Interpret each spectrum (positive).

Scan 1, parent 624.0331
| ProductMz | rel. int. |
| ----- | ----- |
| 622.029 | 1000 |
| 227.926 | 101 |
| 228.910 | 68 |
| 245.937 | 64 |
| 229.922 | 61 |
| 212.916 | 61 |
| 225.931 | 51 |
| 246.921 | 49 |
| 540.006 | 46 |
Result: Likely inorganic or metal-containing ion. (p = 0.80). It comes off at 1.2 min.

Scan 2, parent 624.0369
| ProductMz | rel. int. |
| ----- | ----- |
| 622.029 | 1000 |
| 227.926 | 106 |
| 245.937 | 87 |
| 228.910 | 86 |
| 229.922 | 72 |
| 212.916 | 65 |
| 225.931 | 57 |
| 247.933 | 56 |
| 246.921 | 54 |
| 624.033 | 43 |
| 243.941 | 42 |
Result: Likely inorganic or metal-containing ion. (p = 0.80). It comes off at 1.6 min.

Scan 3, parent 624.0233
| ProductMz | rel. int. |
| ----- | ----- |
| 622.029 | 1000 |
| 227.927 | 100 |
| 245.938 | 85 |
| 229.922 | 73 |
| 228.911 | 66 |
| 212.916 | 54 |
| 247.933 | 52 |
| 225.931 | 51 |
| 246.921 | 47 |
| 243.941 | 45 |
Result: Likely inorganic or metal-containing ion. (p = 0.80). It comes off at 3.0 min.

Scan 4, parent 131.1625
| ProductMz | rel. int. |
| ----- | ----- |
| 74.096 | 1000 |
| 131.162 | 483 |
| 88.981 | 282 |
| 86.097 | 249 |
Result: Ion formula probably C8H20N+. What was isolated is the M+1 isotope of that ion. (p = 0.89). It comes off at 5.6 min.

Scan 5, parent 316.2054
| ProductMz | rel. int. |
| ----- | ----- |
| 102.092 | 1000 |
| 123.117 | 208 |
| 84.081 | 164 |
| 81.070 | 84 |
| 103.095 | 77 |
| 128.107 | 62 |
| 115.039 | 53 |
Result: By mass alone: 128.107 C7H14NO+, 123.117 C9H15+, 115.039 C5H7O3+, 102.092 C5H12NO+, 84.081 C5H10N+, 81.070 C6H9+. Formula candidates: C15H30N3O2S+ 0.27. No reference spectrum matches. It comes off at 6.2 min.

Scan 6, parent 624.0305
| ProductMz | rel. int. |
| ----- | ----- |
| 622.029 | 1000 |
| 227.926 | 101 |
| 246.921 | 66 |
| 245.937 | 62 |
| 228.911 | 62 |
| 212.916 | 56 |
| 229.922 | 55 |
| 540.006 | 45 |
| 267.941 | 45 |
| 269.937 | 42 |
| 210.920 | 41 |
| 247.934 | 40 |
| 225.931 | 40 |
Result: Likely inorganic or metal-containing ion. (p = 0.80). It comes off at 6.3 min.

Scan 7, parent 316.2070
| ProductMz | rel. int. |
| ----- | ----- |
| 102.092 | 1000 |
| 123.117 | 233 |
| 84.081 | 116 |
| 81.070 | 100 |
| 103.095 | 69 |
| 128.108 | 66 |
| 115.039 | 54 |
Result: By mass alone: 128.108 C7H14NO+, 123.117 C9H15+, 115.039 C5H7O3+, 102.092 C5H12NO+, 84.081 C5H10N+, 81.070 C6H9+. Formula: undetermined. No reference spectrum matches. It comes off at 7.1 min.

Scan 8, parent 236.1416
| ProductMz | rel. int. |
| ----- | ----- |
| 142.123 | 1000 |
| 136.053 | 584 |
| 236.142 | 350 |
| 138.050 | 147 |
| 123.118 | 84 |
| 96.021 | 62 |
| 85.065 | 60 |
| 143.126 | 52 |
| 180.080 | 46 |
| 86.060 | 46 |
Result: By mass alone: 142.123 C8H16NO+, 123.118 C9H15+, 85.065 C5H9O+. Formula: undetermined. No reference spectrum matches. It comes off at 10.7 min.

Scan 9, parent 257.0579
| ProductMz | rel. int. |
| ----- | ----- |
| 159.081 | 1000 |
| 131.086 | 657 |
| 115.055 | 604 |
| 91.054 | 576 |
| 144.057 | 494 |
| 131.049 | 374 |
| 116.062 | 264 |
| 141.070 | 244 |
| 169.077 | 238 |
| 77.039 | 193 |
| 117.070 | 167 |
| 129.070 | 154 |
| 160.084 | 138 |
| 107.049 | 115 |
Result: Ion formula probably C11H14O5P+. (p = 0.61). It comes off at 10.9 min.
Fragment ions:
77.039 C6H5+
91.054 C7H7+
107.049 C7H7O+
115.055 C9H7+
116.062 C9H8+•
117.070 C9H9+
129.070 C10H9+
131.049 C9H7O+
131.086 C10H11+
141.070 C11H9+
144.057 C10H8O+•
159.081 C11H11O+ loss of H3PO4

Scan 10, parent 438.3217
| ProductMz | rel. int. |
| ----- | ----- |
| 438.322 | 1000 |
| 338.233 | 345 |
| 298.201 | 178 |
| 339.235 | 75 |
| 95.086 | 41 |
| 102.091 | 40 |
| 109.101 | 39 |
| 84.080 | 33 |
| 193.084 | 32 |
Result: Formula candidates: C25H44NO5+ 0.89. If C25H44NO5+: main product ions: 338.233 C19H32NO4+, 298.201 C16H28NO4+, 109.101 C8H13+, 102.091 C5H12NO+, 95.086 C7H11+, 84.080 C5H10N+. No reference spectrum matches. It comes off at 11.3 min.

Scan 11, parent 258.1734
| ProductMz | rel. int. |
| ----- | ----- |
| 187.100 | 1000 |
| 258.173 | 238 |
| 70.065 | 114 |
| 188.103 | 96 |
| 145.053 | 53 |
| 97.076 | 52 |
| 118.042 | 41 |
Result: By mass alone: 97.076 C5H9N2+, 70.065 C4H8N+. Formula candidates: C13H25ClN3+ 0.08. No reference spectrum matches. It comes off at 12.1 min.

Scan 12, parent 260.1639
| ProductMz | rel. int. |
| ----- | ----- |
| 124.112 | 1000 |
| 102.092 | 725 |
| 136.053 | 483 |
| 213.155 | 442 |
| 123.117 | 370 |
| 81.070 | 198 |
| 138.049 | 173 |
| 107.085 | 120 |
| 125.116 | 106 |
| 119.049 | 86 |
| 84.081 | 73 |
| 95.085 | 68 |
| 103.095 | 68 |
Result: Likely formula C16H21NO2 ([M+H]+, ion C16H22NO2+). (p = 0.71). It comes off at 12.6 min.
Fragment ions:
81.070 C6H9+
84.081 C5H10N+
95.085 C7H11+
102.092 C5H12NO+
107.085 C8H11+
119.049 C8H7O+
123.117 C9H15+
124.112 C8H14N+
136.053 C8H8O2+•

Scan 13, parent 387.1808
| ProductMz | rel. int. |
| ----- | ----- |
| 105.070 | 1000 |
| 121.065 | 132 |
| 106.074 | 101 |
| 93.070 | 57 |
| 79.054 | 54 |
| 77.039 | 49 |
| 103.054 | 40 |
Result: Tentatively Cc1ccc(C2OC3COC(c4ccc(C)cc4)OC3C(C(O)CO)O2)cc1 (C22H26O6, [M+H]+). (p = 0.51). It comes off at 12.9 min.
Candidates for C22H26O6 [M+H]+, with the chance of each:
Cc1ccc(C2OC3COC(c4ccc(C)cc4)OC3C(C(O)CO)O2)cc1 0.51
Cc1ccc(C2OCC(C3OC(c4ccc(C)cc4)OC3C(O)CO)O2)cc1 0.05
Cc1ccc(C2OCC(C(O)C(O)C3COC(c4ccc(C)cc4)O3)O2)cc1 0.04
something else 0.40
Fragment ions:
77.039 C6H5+
79.054 C6H7+
93.070 C7H9+
103.054 C8H7+
105.070 C8H9+
121.065 C8H9O+

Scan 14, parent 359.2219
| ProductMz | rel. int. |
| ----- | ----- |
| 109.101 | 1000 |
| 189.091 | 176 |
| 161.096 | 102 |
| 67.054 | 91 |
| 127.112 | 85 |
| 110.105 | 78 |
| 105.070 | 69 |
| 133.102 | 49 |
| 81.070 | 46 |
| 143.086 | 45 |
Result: Likely formula C22H30O4 ([M+H]+, ion C22H31O4+). (p = 0.73). It comes off at 13.1 min.
Fragment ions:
67.054 C5H7+
81.070 C6H9+
105.070 C8H9+
109.101 C8H13+
127.112 C8H15O+
133.102 C10H13+
143.086 C11H11+
161.096 C11H13O+
189.091 C12H13O2+

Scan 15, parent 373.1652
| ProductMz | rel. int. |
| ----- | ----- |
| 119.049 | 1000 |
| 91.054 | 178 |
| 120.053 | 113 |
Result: Likely formula C21H24O6 ([M+H]+, ion C21H25O6+). (p = 0.75). It comes off at 13.6 min.
Candidates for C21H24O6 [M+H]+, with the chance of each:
Cc1ccc(C(=O)OCC(CO)(CO)COC(=O)c2ccc(C)cc2)cc1 (in silico) 0.14
something else 0.86
Fragment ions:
91.054 C7H7+
119.049 C8H7O+

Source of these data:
Source: Pseudo-nitzschia multistriata
Mass spectrometer: Bruker Daltonics maXis series
Preparation in this study: Cells filtered, lyophilized, sequentially extracted with dichloromethane, dichloromethane:methanol 1:1 and methanol; C18 UPLC, water/acetonitrile with formic acid, positive ESI, Bruker maXis QToF data-dependent MS/MS.
Material: cell pellet endo-metabolites
Medium: artificial sea water
Dataset: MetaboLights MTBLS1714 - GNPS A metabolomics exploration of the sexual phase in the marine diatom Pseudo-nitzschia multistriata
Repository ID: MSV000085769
